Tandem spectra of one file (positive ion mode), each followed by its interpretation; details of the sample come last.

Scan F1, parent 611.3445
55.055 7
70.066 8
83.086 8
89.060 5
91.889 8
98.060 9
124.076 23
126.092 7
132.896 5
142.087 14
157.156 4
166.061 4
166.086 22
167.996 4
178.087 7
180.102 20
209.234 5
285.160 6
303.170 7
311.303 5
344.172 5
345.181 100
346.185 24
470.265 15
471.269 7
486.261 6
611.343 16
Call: Ion C33H47N4O7+, likely [M+H]+ of C33H46N4O7; structure open. Likely class: Tetrapyrroles and derivatives. (p = 0.84). Eluted at 186 s.
Annotated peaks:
  55.055: C4H7+
  70.066: C4H8N+
  83.086: C6H11+
  98.060: C5H8NO+
  124.076: C7H10NO+
  126.092: C7H12NO+
  142.087: C7H12NO2+
  166.061: C7H8N3O2+
  166.086: C9H12NO2+
  178.087: C10H12NO2+
  180.102: C10H14NO2+
  285.160: C17H21N2O2+
  303.170: C17H23N2O3+
  345.181: C19H25N2O4+
  470.265: C26H36N3O5+
  486.261: C26H36N3O6+
  611.343: C33H47N4O7+ precursor
Ranked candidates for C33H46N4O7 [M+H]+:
  CCC1C(C=C2NC(Cc3[nH]c(CC4NC(=O)C(C(C)O)=C4C)c(C)c3CCC(=O)O)=C(CCC(=O)O)C2C)NC(=O)C1C 0.09
  CCC1C(CC2=NC(Cc3[nH]c(CC4NC(=O)C(CCO)=C4C)c(C)c3CCC(=O)O)C(CCC(=O)O)=C2C)NC(=O)C1C (in silico) 0.07
  CCC1=C(C)C(Cc2[nH]c(Cc3[nH]c(CC4NC(=O)C(C)C4CCO)c(C)c3CCC(=O)O)c(CCC(=O)O)c2C)NC1=O (in silico) 0.04
  other 0.80

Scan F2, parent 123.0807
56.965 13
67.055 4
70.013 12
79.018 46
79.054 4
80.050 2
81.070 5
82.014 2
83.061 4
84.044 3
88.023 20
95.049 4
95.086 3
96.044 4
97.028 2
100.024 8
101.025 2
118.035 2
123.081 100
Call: Ion C8H11O+, likely [M+H]+ of C8H10O; structure open. Eluted at 191 s.

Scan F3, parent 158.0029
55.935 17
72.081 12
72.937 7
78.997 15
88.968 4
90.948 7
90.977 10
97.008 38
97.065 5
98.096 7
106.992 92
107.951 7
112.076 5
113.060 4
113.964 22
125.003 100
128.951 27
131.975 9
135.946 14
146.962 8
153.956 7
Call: Unknown. Eluted at 196 s.

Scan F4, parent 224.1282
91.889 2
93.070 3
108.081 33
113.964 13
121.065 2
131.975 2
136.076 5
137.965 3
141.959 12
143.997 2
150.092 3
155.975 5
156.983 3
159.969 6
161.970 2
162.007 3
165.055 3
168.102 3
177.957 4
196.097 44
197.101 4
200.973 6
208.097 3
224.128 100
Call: Ion formula probably C12H18NO3+. (p = 0.62). Eluted at 210 s.
Annotated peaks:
  93.070: C7H9+
  108.081: C7H10N+
  121.065: C8H9O+
  136.076: C8H10NO+ loss of C4H8O2
  150.092: C9H12NO+ loss of C3H6O2
  165.055: C9H9O3+ loss of C3H9N
  168.102: C9H14NO2+ loss of C3H4O
  196.097: C10H14NO3+ loss of C2H4
  208.097: C11H14NO3+ loss of CH4
  224.128: C12H18NO3+ precursor

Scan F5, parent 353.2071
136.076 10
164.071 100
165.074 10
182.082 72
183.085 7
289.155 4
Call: Ion formula probably C18H29N2O5+. (p = 0.71). Eluted at 198 s.
Annotated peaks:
  136.076: C8H10NO+
  164.071: C9H10NO2+
  182.082: C9H12NO3+
  289.155: C16H21N2O3+ loss of C2H8O2

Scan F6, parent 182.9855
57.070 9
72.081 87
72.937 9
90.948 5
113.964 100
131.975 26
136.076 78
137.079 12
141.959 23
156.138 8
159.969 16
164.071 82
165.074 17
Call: Reads as iron adduct ion (FeC5H7N2O2+). A better scan would help confirm this. (p = 0.80). Eluted at 196 s.

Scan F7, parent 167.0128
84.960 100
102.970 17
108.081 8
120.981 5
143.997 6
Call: Reads as inorganic or metal-containing ion. (p = 0.80). Eluted at 198 s.

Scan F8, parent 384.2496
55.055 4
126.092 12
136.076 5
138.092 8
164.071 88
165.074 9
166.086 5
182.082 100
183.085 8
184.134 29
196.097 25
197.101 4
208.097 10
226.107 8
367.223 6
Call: Ion formula probably C19H34N3O5+. A better scan would help confirm this. (p = 0.78). Eluted at 188 s.
Annotated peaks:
  55.055: C4H7+
  126.092: C7H12NO+
  136.076: C8H10NO+
  138.092: C8H12NO+
  164.071: C9H10NO2+
  166.086: C9H12NO2+
  182.082: C9H12NO3+
  184.134: C10H18NO2+
  196.097: C10H14NO3+
  208.097: C11H14NO3+
  226.107: C11H16NO4+
  367.223: C19H31N2O5+ loss of NH3

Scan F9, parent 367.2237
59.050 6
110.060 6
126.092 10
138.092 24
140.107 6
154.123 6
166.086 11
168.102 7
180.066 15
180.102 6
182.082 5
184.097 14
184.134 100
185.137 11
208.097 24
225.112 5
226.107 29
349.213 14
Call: Losses from the precursor: H2O to 349.213. Formula candidates: C19H31N2O5+ (95% of fragment height). Top candidate: [M+H]+ of C19H30N2O5. Under C19H31N2O5+: peaks explained: 349.213 C19H29N2O4+, 226.107 C11H16NO4+, 225.112 C12H17O4+, 208.097 C11H14NO3+, 184.134 C10H18NO2+, 184.097 C9H14NO3+, 182.082 C9H12NO3+, 180.102 C10H14NO2+, 180.066 C9H10NO3+, 168.102 C9H14NO2+, 166.086 C9H12NO2+, 154.123 C9H16NO+, 140.107 C8H14NO+, 138.092 C8H12NO+, 126.092 C7H12NO+, 110.060 C6H8NO+, 59.050 C3H7O+. Eluted at 190 s.

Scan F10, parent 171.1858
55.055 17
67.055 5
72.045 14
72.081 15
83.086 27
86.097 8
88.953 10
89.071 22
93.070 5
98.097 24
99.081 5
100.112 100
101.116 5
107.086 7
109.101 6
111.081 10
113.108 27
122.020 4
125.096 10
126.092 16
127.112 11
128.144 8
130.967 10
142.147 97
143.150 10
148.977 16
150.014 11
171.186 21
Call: Ion C10H23N2+, likely [M+H]+ of C10H22N2; structure open. (p = 0.84). Eluted at 187 s.
Annotated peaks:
  55.055: C4H7+
  67.055: C5H7+
  72.081: C4H10N+ loss of C6H13N
  83.086: C6H11+ loss of C4H12N2
  86.097: C5H12N+ loss of C5H11N
  93.070: C7H9+ loss of C3H14N2
  98.097: C6H12N+ loss of C4H11N
  100.112: C6H14N+ loss of C4H9N
  113.108: C6H13N2+ loss of C4H10
  128.144: C8H18N+ loss of C2H5N
  171.186: C10H23N2+ precursor

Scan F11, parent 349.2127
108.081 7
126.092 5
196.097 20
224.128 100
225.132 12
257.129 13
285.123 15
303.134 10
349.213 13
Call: Ion formula probably C19H29N2O4+. This ion alone may not settle the call. (p = 0.53). Eluted at 210 s.
Annotated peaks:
  108.081: C7H10N+
  126.092: C7H12NO+
  196.097: C10H14NO3+
  224.128: C12H18NO3+
  349.213: C19H29N2O4+ precursor

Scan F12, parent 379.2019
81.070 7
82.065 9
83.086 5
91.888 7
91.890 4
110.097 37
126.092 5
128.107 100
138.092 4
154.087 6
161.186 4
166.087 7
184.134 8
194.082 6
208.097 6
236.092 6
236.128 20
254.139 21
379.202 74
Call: Ion formula probably C23H27N2O3+. (p = 0.56). Eluted at 208 s.
Annotated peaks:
  81.070: C6H9+
  82.065: C5H8N+
  83.086: C6H11+
  110.097: C7H12N+
  126.092: C7H12NO+
  128.107: C7H14NO+
  138.092: C8H12NO+
  154.087: C8H12NO2+
  166.087: C9H12NO2+
  184.134: C10H18NO2+
  194.082: C10H12NO3+
  208.097: C11H14NO3+
  236.128: C13H18NO3+
  379.202: C23H27N2O3+ precursor
Ranked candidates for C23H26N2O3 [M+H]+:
  4R-Hydroxy solifenacin, O=C(OC1CN2CCC1CC2)N1CC(O)c2ccccc2C1c1ccccc1 0.14
  O=C(OC1CN2CCC1CC2)N1CCc2ccccc2C1(O)c1ccccc1 0.07
  CC(=O)c1cccc(NC(C(=O)OC2CN3CCC2CC3)c2ccccc2)c1 0.05
  other 0.74

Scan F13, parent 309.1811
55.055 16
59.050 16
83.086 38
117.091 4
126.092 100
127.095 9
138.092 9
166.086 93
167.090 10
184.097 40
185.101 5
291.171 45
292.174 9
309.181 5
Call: Ion formula probably C16H25N2O4+. A better scan would help confirm this. (p = 0.85). Eluted at 185 s.
Annotated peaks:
  55.055: C4H7+
  59.050: C3H7O+
  83.086: C6H11+
  117.091: C6H13O2+
  126.092: C7H12NO+
  138.092: C8H12NO+
  166.086: C9H12NO2+
  184.097: C9H14NO3+
  291.171: C16H23N2O3+ loss of H2O
  309.181: C16H25N2O4+ precursor

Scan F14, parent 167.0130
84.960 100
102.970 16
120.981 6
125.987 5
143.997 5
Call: Reads as inorganic or metal-containing ion. (p = 0.80). Eluted at 211 s.

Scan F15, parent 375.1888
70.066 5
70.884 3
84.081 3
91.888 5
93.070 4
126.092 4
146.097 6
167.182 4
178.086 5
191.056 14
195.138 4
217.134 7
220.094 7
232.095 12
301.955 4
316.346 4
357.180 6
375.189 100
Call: Ion formula probably C18H28N2NaO5+. This ion alone may not settle the call. (p = 0.59). Eluted at 192 s.
Annotated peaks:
  70.066: C4H8N+
  84.081: C5H10N+
  93.070: C7H9+
  126.092: C7H12NO+
  146.097: C10H12N+
  191.056: C8H10NNaO3+•
  195.138: C12H19O2+
  217.134: C13H17N2O+
  220.094: C10H15NNaO3+
  232.095: C11H15NNaO3+
  357.180: C18H26N2NaO4+ loss of H2O
  375.189: C18H28N2NaO5+ precursor

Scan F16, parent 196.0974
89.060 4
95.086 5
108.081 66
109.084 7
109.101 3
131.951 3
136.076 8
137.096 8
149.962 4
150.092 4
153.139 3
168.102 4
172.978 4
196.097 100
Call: Ion formula probably C10H14NO3+. Possibly formed in the source. (p = 0.78). Eluted at 190 s.
Annotated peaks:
  89.060: C4H9O2+
  95.086: C7H11+
  108.081: C7H10N+ loss of C3H4O3
  109.101: C8H13+ loss of C2HNO3
  136.076: C8H10NO+ loss of C2H4O2
  137.096: C9H13O+ loss of CHNO2
  150.092: C9H12NO+ loss of CH2O2
  168.102: C9H14NO2+ loss of CO
  196.097: C10H14NO3+ precursor

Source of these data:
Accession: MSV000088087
